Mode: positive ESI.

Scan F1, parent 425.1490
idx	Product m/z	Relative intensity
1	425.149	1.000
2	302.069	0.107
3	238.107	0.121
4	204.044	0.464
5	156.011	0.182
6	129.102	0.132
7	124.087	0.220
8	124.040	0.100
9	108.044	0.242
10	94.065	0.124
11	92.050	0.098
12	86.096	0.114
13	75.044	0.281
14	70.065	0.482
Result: Assigned ions: 156.011 C6H6NO2S+, 129.102 C6H13N2O+, 124.087 C6H10N3+, 108.044 C6H6NO+, 75.044 C3H7O2+, 70.065 C4H8N+. Tentative composition C18H25N4O6S+. RT = 2.2 min.
Structure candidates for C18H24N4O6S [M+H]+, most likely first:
Cc1cc(C)nc(NS(=O)(=O)c2ccc(NC3OC(C)C(O)C(O)C3O)cc2)n1 (in silico) 16%
not listed 84%

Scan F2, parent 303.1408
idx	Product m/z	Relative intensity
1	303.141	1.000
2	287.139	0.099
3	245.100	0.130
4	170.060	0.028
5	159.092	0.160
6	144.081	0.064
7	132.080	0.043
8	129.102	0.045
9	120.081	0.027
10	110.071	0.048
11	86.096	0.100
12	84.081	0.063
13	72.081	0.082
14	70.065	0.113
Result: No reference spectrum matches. Tentative formulas, best first: C10H19N6O5+ (score 0.23, explains 89%). By mass alone: 132.080 C9H10N+, 129.102 C6H13N2O+, 120.081 C8H10N+, 110.071 C5H8N3+, 86.096 C5H12N+, 84.081 C5H10N+, 72.081 C4H10N+, 70.065 C4H8N+. Possible markers: 120.081 (phenylalanine immonium), 110.071 (histidine immonium), 86.096 (leucine or isoleucine immonium). RT = 2.2 min

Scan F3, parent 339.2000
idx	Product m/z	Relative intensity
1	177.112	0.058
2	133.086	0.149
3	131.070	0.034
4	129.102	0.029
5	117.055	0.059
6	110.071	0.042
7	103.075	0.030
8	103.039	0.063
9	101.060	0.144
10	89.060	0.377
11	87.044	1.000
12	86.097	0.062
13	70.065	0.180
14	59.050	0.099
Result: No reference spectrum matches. No confident formula. By mass alone: 133.086 C6H13O3+, 103.039 C4H7O3+, 101.060 C5H9O2+, 89.060 C4H9O2+, 87.044 C4H7O2+, 86.097 C5H12N+, 70.065 C4H8N+, 59.050 C3H7O+. Possible markers: 89.060 (polyethylene glycol unit), 70.065 (proline immonium). RT = 2.9 min

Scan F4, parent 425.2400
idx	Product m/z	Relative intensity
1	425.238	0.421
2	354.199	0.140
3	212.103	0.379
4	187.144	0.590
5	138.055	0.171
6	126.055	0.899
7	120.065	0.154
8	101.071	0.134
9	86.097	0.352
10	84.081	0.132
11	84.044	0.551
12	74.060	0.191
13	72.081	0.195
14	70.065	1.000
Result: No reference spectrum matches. No confident formula. By mass alone: 138.055 C7H8NO2+, 126.055 C6H8NO2+, 120.065 C4H10NO3+, 86.097 C5H12N+, 84.044 C4H6NO+, 74.060 C3H8NO+, 72.081 C4H10N+, 70.065 C4H8N+. Possible markers: 86.097 (leucine or isoleucine immonium), 84.044 (glutamate or glutamine fragment), 70.065 (proline immonium). RT = 2.5 min

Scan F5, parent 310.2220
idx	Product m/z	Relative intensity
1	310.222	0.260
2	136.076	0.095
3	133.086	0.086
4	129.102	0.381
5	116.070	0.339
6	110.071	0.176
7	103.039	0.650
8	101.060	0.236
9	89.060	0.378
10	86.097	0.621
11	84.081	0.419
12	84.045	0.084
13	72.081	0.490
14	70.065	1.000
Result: Peaks explained: 103.039 C4H7O3+, 86.097 C5H12N+, 70.065 C4H8N+. Tentative composition C14H32NO6+. RT = 2.2 min.
Structure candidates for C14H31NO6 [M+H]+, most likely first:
COCCOCCOCCNCCOCCOCCOC 13%
not listed 87%

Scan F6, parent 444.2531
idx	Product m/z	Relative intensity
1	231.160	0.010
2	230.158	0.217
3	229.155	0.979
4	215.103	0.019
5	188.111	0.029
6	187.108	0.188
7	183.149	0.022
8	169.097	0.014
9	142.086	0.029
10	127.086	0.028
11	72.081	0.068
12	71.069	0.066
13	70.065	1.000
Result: Likely formula C20H34N4O7 ([M+H]+, ion C20H35N4O7+). The selected precursor is its M+1 isotope peak. RT = 2.5 min

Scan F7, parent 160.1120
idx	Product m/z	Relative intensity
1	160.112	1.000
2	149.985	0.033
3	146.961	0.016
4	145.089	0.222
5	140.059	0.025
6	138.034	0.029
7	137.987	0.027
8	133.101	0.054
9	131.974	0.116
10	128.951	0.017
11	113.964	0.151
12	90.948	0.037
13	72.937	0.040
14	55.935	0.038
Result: Tentative composition C11H14N+. RT = 2.6 min

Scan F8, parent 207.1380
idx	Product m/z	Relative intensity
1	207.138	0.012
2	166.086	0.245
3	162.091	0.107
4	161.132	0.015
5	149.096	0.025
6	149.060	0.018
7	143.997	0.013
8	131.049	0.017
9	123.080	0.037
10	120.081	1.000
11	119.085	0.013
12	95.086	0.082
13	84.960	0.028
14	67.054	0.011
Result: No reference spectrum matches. No confident formula. By mass alone: 95.086 C7H11+. RT = 2.6 min

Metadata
Source: Homo sapiens
Acquired on: Q Exactive
Preparation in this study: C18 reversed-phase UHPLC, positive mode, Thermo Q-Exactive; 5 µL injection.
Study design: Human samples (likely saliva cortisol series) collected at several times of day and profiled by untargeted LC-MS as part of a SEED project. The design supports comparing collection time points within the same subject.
Time: 19:00
Method: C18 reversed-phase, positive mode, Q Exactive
Title: SEED - - part 1 Jan 2018
Tags: SEED, Human
Accession: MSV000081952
